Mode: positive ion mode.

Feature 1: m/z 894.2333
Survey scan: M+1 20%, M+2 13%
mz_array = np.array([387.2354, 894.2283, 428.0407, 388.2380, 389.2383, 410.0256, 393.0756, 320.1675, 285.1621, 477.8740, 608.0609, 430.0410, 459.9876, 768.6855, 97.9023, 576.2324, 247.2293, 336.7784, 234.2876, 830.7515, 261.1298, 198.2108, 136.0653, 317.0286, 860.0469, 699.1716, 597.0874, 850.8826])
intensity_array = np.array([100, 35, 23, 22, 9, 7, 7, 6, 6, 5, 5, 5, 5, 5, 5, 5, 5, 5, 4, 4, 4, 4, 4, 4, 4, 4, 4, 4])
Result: Ion C29H51N7O17P3S+, likely [M+H]+ of C29H50N7O17P3S; structure open. This scan alone may not settle the call. Confidence 0.83. Retention 22.8 min. CE 15.
Possible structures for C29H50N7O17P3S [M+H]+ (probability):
  octanoyl-CoA, CCCCCCCC(=O)SCCNC(=O)CCNC(=O)C(O)C(C)(C)COP(=O)(O)OP(=O)(O)OCC1OC(n2cnc3c(N)ncnc32)C(O)C1OP(=O)(O)O (38%)
  Valproyl-CoA, CCCC(CCC)C(=O)SCCNC(=O)CCNC(=O)C(O)C(C)(C)COP(=O)(O)OP(=O)(O)OCC1OC(n2cnc3c(N)ncnc32)C(O)C1OP(=O)(O)O (7%)
  CC(C)CCCCC(=O)SCCNC(=O)CCNC(=O)C(O)C(C)(C)COP(=O)(O)OP(=O)(O)OCC1OC(n2cnc3c(N)ncnc32)C(O)C1OP(=O)(O)O (3%)
  CCC(C)CCCC(=O)SCCNC(=O)CCNC(=O)C(O)C(C)(C)COP(=O)(O)OP(=O)(O)OCC1OC(n2cnc3c(N)ncnc32)C(O)C1OP(=O)(O)O (3%)
  CCCCC(C)CC(=O)SCCNC(=O)CCNC(=O)C(O)C(C)(C)COP(=O)(O)OP(=O)(O)OCC1OC(n2cnc3c(N)ncnc32)C(O)C1OP(=O)(O)O (3%)
  not listed (46%)

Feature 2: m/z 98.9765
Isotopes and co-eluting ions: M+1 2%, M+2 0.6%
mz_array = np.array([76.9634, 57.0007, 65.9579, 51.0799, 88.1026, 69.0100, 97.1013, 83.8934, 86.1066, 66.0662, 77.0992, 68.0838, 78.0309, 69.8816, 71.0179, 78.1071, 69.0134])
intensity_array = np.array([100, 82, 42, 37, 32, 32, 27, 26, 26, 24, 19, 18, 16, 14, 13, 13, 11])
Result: No confident match or formula. Retention 23.0 min. CE 15.

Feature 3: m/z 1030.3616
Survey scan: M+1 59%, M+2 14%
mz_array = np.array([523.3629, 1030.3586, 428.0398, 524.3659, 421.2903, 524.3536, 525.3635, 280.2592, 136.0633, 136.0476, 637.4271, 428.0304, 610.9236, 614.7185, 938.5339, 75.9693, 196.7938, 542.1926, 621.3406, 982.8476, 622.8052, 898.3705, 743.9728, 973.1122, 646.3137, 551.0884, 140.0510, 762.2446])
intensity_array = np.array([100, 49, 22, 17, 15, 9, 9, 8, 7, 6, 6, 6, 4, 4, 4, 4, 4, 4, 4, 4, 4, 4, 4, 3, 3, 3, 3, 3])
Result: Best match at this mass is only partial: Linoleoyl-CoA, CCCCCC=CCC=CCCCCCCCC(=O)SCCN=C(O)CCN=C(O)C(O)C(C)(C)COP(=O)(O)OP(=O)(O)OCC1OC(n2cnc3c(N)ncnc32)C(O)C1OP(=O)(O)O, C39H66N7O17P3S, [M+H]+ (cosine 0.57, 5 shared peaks). Retention 23.0 min. CE 15.

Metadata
Mass spectrometer: Waters SYNAPT G2-S
